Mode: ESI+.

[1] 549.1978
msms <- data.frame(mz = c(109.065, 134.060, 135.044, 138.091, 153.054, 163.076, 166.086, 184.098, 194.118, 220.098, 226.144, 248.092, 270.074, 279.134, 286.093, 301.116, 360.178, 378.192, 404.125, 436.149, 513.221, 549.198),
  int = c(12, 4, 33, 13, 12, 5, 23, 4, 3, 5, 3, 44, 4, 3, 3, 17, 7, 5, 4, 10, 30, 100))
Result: By mass alone: 109.065 C7H9O+. Formula: undetermined. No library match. Retention time: 8.3 min.

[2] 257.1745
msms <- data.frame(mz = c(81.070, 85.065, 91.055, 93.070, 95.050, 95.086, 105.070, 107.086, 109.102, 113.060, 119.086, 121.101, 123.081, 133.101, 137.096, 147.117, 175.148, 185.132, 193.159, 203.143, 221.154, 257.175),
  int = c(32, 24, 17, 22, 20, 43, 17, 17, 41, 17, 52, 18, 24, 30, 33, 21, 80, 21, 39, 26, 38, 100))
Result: A weak lead: FA 14:2;O2, C14H24O4, [M+H]+. Retention time: 8.5 min.
Peaks:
257.175 = C14H25O4+ precursor
221.154 = C14H21O2+ loss of 2 H2O
203.143 = C14H19O+ loss of 3 H2O
193.159 = C13H21O+ loss of CH2O2 + H2O
175.148 = C13H19+ loss of CH6O4
147.117 = C11H15+
137.096 = C9H13O+
133.101 = C10H13+
123.081 = C8H11O+
121.101 = C9H13+
119.086 = C9H11+
113.060 = C6H9O2+
109.102 = C8H13+
107.086 = C8H11+
105.070 = C8H9+
95.086 = C7H11+
95.050 = C6H7O+
93.070 = C7H9+
91.055 = C7H7+
85.065 = C5H9O+
81.070 = C6H9+

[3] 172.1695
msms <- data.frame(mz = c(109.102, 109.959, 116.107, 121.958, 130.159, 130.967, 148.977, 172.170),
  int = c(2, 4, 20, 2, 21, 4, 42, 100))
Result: Composition C10H22NO+; not identified further. This scan alone may not settle the call. Retention time: 8.5 min.

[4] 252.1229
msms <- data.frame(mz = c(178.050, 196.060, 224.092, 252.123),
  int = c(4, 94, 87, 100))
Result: Likely CCOC(=O)c1cc(C(=O)OCC)c(C)nc1C (C13H17NO4, [M+H]+). Likely class: Pyridines and derivatives. Retention time: 8.8 min.
Peaks:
252.123 = C13H18NO4+ precursor
224.092 = C11H14NO4+ loss of C2H4
196.060 = C9H10NO4+ loss of C4H8
178.050 = C9H8NO3+ loss of C4H10O
Structure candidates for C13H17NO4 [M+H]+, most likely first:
CCOC(=O)c1cc(C(=O)OCC)c(C)nc1C 73%
diethyl 2-ethylpyridine-3,5-dicarboxylate, CCOC(=O)c1cnc(CC)c(C(=O)OCC)c1 8%
other 19%

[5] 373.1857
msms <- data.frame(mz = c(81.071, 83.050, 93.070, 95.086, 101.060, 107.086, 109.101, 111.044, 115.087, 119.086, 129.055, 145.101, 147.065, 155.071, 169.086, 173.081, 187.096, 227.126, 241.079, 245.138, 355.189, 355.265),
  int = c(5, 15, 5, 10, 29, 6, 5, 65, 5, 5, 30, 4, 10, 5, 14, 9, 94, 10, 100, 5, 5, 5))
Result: Tentative composition C18H29O8+. This ion alone may not settle the call. Retention time: 8.9 min.
Peaks:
245.138 = C12H21O5+
187.096 = C9H15O4+
173.081 = C8H13O4+
169.086 = C9H13O3+
155.071 = C8H11O3+
147.065 = C6H11O4+
145.101 = C11H13+
129.055 = C6H9O3+
119.086 = C9H11+
111.044 = C6H7O2+
109.101 = C8H13+
107.086 = C8H11+
101.060 = C5H9O2+
95.086 = C7H11+
93.070 = C7H9+
83.050 = C5H7O+
81.071 = C6H9+

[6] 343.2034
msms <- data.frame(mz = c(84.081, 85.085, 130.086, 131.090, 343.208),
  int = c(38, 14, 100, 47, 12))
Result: By mass alone: 130.086 C6H12NO2+, 84.081 C5H10N+. Ranked ion formulas (unconfirmed): C17H31N2O3S+, score 0.19. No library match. Retention time: 9.0 min.

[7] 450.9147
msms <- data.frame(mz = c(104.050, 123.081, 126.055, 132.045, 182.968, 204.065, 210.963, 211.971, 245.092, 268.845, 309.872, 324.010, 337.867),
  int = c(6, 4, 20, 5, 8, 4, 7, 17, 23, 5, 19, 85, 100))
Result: By mass alone: 126.055 C6H8NO2+, 104.050 C7H6N+. Formula: undetermined. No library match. Retention time: 9.1 min.

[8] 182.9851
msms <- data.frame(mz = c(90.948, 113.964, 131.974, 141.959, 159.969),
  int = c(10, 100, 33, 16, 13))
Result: Likely inorganic or metal-containing ion. Retention time: 9.1 min.

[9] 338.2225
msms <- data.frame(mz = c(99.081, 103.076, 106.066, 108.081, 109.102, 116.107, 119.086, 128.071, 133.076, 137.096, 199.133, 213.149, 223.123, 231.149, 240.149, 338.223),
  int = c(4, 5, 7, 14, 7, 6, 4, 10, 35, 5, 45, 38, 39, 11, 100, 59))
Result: Likely formula C21H27N3O ([M+H]+, ion C21H28N3O+). Likely class: Benzene and substituted derivatives. This scan alone may not settle the call. Retention time: 9.1 min.
Peaks:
338.223 = C21H28N3O+ precursor
240.149 = C15H18N3+ loss of C6H10O
231.149 = C14H19N2O+
223.123 = C15H15N2+
137.096 = C9H13O+
133.076 = C8H9N2+
119.086 = C9H11+
116.107 = C6H14NO+
109.102 = C8H13+
108.081 = C7H10N+
106.066 = C7H8N+
99.081 = C6H11O+
Structure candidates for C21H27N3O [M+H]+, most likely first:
CCCCCC(=O)NC(=Nc1ccc(C)cc1)Nc1ccc(C)cc1 (in silico) 12%
other 88%

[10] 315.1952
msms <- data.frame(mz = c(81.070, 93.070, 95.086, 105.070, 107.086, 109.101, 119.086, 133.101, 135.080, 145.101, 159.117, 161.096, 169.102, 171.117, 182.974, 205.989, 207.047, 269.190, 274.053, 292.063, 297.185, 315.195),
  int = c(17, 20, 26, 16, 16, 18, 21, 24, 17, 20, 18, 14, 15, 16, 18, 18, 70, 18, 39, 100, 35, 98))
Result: Composition C20H27O3+; not identified further. Retention time: 9.1 min.
Peaks:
315.195 = C20H27O3+ precursor
297.185 = C20H25O2+ loss of H2O
269.190 = C19H25O+ loss of CH2O2
171.117 = C13H15+
169.102 = C13H13+
161.096 = C11H13O+
159.117 = C12H15+
145.101 = C11H13+
135.080 = C9H11O+
133.101 = C10H13+
119.086 = C9H11+
109.101 = C8H13+
107.086 = C8H11+
105.070 = C8H9+
95.086 = C7H11+
93.070 = C7H9+
81.070 = C6H9+

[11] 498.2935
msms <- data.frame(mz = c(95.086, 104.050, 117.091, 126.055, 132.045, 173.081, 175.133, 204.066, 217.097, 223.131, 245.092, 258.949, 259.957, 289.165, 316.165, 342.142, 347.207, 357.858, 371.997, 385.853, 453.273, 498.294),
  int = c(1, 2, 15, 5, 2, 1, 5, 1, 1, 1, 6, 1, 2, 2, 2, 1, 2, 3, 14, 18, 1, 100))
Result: By mass alone: 126.055 C6H8NO2+, 117.091 C6H13O2+, 104.050 C7H6N+, 95.086 C7H11+. Formula: undetermined. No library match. Retention time: 9.2 min.

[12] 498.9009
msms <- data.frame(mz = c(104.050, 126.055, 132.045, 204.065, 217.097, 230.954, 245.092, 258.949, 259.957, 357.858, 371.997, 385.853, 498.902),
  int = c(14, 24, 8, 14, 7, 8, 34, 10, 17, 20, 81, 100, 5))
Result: By mass alone: 126.055 C6H8NO2+, 104.050 C7H6N+. Formula: undetermined. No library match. Retention time: 9.2 min.

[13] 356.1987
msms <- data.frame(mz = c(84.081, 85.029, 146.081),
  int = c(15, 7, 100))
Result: By mass alone: 146.081 C6H12NO3+, 85.029 C4H5O2+, 84.081 C5H10N+. Ranked ion formulas (unconfirmed): C18H31NO4P+, score 0.10. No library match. Retention time: 9.4 min.

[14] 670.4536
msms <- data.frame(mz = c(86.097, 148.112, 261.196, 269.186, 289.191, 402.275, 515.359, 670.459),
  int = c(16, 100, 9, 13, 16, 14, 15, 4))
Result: Likely formula C37H59N5O6 ([M+H]+, ion C37H60N5O6+). Retention time: 9.5 min.
Peaks:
670.459 = C37H60N5O6+ precursor
515.359 = C29H47N4O4+
402.275 = C23H36N3O3+
289.191 = C17H25N2O2+
269.186 = C14H25N2O3+
261.196 = C16H25N2O+
148.112 = C10H14N+
86.097 = C5H12N+

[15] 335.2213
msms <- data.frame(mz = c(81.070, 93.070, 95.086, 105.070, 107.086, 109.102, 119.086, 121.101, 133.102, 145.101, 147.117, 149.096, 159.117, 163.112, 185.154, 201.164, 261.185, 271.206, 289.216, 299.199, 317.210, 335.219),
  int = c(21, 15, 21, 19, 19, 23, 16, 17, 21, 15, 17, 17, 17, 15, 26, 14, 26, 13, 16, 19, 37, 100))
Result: Mass differences fit CH2O2 to 289.216, CH2O2 + H2O to 271.206. By mass alone: 159.117 C12H15+, 149.096 C10H13O+, 147.117 C11H15+, 145.101 C11H13+, 133.102 C10H13+, 121.101 C9H13+, 119.086 C9H11+, 109.102 C8H13+, 107.086 C8H11+, 105.070 C8H9+, 95.086 C7H11+, 93.070 C7H9+, 81.070 C6H9+. Formula: undetermined. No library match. Retention time: 9.6 min.

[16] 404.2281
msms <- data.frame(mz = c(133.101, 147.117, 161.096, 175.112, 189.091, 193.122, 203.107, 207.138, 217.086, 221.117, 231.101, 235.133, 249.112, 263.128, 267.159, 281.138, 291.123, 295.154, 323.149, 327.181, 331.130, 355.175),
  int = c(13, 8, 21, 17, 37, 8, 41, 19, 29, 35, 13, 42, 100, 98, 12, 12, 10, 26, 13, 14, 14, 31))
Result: Likely formula C19H30O8 ([M+NH4]+, ion C19H34NO8+). Retention time: 9.7 min.
Peaks:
355.175 = C18H27O7+ loss of CH7NO
327.181 = C17H27O6+ loss of C2H7NO2
323.149 = C17H23O6+ loss of C2H11NO2
295.154 = C16H23O5+
291.123 = C16H19O5+
221.117 = C13H17O3+
217.086 = C13H13O3+
207.138 = C13H19O2+
203.107 = C13H15O2+
193.122 = C12H17O2+
189.091 = C12H13O2+
175.112 = C12H15O+
161.096 = C11H13O+
147.117 = C11H15+
133.101 = C10H13+

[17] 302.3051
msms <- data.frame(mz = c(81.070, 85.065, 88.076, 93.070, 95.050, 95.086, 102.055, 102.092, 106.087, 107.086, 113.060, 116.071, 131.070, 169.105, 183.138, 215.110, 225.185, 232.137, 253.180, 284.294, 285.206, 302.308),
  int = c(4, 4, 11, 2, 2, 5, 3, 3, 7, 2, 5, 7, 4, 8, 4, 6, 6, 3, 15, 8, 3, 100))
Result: By mass alone: 106.087 C4H12NO2+, 102.092 C5H12NO+, 102.055 C4H8NO2+, 95.086 C7H11+, 95.050 C6H7O+, 93.070 C7H9+, 88.076 C4H10NO+, 85.065 C5H9O+, 81.070 C6H9+. Formula: undetermined. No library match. Retention time: 9.7 min.

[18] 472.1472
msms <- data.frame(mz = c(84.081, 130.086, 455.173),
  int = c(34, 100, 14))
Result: By mass alone: 130.086 C6H12NO2+, 84.081 C5H10N+. Formula: undetermined. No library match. Retention time: 9.7 min.

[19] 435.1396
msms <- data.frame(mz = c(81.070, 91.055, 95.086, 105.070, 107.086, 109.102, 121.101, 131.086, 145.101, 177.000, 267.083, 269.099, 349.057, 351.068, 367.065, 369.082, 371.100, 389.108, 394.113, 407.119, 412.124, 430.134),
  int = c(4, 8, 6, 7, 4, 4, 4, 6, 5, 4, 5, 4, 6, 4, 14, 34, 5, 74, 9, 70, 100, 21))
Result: By mass alone: 131.086 C10H11+, 105.070 C8H9+, 95.086 C7H11+, 91.055 C7H7+. Formula: undetermined. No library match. Retention time: 9.8 min.

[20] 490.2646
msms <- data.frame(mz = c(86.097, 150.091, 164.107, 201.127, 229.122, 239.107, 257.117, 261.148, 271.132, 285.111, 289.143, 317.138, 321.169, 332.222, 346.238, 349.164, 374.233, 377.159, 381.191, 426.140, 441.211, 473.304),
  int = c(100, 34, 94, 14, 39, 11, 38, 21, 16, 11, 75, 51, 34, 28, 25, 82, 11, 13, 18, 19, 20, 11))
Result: By mass alone: 86.097 C5H12N+. Formula: undetermined. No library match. Retention time: 9.9 min.

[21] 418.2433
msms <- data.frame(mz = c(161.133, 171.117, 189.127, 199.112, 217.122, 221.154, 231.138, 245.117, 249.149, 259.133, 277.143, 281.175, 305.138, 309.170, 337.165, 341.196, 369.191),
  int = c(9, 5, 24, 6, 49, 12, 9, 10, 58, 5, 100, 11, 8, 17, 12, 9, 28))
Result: Likely formula C20H32O8 ([M+NH4]+, ion C20H36NO8+). Some main peaks are unassigned, so the spectrum may be mixed. Retention time: 9.9 min.

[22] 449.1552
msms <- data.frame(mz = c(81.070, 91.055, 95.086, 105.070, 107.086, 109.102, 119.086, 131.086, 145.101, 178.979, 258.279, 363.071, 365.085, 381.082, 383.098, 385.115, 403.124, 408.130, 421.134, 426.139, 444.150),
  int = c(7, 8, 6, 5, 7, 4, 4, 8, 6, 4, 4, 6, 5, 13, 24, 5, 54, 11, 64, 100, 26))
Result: By mass alone: 145.101 C11H13+, 131.086 C10H11+, 107.086 C8H11+, 105.070 C8H9+, 95.086 C7H11+, 91.055 C7H7+, 81.070 C6H9+. Formula: undetermined. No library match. Retention time: 10.1 min.

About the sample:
Source given for the study: environmental samples
Mass spectrometer: Q Exactive
Preparation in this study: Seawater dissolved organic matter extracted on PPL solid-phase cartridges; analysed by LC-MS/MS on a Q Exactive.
Setting: coastal survey (MBHUI)
Extract: PPL solid phase extraction
Material: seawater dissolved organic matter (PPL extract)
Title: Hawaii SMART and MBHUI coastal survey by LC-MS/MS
Tags: DOM, Hawaii, Non-targeted LC-MS/MS
